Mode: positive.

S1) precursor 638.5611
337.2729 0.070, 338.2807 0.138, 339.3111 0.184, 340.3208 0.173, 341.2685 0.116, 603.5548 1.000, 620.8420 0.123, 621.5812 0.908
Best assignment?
Likely inorganic or metal-containing ion. Retention time: 1341 s.

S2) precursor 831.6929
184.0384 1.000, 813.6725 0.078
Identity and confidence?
C47H96N2O7P+; most likely C47H95N2O7P as [M+H]+. No structure assigned. This scan alone may not settle the call. Retention time: 1341 s.
Fragment ions: 184.0384 C11H6NO2+

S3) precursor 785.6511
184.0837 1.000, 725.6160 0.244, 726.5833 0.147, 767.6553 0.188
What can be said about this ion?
Likely the lipid SM 40:2;O2 (C45H89N2O6P, [M+H]+). Retention time: 1343 s.
Fragment ions: 184.0837 C8H12N2O3+•

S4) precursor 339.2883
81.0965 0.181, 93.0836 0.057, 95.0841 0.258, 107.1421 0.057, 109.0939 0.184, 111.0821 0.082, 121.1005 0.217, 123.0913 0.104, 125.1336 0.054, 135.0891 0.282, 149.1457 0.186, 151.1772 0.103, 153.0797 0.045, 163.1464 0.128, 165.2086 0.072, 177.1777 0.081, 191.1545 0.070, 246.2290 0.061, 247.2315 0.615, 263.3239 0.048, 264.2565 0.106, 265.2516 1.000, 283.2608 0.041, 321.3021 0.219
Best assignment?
Ion formula probably C21H39O3+. Some main peaks are unassigned, so the spectrum may be mixed. Retention time: 1344 s.

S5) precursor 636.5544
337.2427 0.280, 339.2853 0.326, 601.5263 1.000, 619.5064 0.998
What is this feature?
Ion formula probably C39H74NO5+. Some main peaks are unassigned, so the spectrum may be mixed. Retention time: 1345 s.

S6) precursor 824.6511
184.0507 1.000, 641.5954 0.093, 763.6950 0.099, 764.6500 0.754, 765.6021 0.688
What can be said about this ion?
Ion formula C48H91NO7P+; adduct and structure open. This scan alone may not settle the call. Retention time: 1346 s.

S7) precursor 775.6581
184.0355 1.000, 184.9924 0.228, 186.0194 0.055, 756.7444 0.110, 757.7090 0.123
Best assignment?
Ion formula probably C44H90N2O6P+. What was isolated is the M+2 isotope of that ion. Retention time: 1349 s.

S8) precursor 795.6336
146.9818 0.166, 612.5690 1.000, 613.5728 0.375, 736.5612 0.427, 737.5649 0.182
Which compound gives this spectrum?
C44H89N2NaO6P+; most likely C44H89N2O6P as [M+Na]+. No structure assigned. Class: Sphingolipids. Retention time: 1351 s.
Fragment ions: 146.9818 C2H5NaO4P+; 736.5612 C41H80NNaO6P+

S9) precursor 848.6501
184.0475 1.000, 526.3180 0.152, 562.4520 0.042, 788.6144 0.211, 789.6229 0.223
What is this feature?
Ion formula probably C50H91NO7P+. This scan alone may not settle the call. Some main peaks are unassigned, so the spectrum may be mixed. Retention time: 1351 s.

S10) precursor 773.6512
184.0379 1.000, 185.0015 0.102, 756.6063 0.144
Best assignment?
Ion formula C44H90N2O6P+; adduct and structure open. This scan alone may not settle the call. Retention time: 1356 s.

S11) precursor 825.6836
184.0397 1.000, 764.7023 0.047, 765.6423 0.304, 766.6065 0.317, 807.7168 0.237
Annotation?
Likely the lipid SM 43:3;O2 (C48H93N2O6P, [M+H]+). This scan alone may not settle the call. Retention time: 1357 s.
Fragment ions: 184.0397 C11H6NO2+; 765.6423 C46H88NO5P+•

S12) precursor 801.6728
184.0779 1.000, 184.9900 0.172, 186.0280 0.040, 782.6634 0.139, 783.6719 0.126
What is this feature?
Ion formula probably C46H92N2O6P+. What was isolated is the M+2 isotope of that ion. Retention time: 1358 s.

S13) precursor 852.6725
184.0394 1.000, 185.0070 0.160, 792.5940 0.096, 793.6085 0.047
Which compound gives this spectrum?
Tentatively the lipid PC O-42:5 (C50H92NO7P, [M+H]+). What was isolated is the M+2 isotope of that ion. Retention time: 1363 s.

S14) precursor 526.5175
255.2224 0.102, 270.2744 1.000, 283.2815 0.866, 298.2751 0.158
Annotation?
Ion formula C33H68NO3+; adduct and structure open. This scan alone may not settle the call. Retention time: 1365 s.

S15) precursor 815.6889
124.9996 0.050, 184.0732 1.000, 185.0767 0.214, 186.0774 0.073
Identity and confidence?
Likely the lipid SM 42:2;O2 (C47H93N2O6P, [M+H]+). What was isolated is the M+2 isotope of that ion. Retention time: 1368 s.

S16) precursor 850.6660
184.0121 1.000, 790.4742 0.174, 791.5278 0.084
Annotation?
Ion formula probably C50H93NO7P+. This scan alone may not settle the call. Retention time: 1370 s.

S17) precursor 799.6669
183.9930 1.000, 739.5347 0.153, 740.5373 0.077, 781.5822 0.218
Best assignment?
Ion formula probably C46H92N2O6P+. This scan alone may not settle the call. Retention time: 1374 s.

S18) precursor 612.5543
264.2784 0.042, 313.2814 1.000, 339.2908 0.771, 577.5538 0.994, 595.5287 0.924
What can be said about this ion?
Ion formula C37H74NO5+; adduct and structure open. This scan alone may not settle the call. Retention time: 1385 s.

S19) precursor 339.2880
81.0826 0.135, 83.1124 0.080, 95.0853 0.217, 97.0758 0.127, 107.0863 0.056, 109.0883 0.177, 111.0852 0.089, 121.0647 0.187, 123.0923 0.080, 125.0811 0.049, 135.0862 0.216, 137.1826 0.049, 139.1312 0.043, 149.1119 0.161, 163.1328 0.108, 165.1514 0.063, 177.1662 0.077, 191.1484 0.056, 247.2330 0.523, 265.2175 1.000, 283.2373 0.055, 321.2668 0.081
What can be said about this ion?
Ion formula probably C21H39O3+. Possibly formed in the source. Retention time: 1387 s.

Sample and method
Sample origin: Homo sapiens
Method: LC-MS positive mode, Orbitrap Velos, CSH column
Extract: modified Folch chloroform/methanol
Material: plasma
Dataset: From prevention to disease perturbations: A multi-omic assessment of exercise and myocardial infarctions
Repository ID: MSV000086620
